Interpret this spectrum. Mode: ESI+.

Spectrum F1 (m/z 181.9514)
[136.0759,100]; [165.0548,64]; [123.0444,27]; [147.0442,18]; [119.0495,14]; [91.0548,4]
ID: Reads as inorganic or metal-containing ion. This scan alone may not settle the call. (p = 0.78). RT = 3.2 min

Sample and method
Source: Mus musculus
Instrument: Q-Exactive
Study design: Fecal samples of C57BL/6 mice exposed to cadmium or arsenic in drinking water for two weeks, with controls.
Time: 2 weeks exposure
Material: feces
Strain: C57BL/6
Medium: drinking water
Method: nanoLC Q-Exactive positive DDA
Data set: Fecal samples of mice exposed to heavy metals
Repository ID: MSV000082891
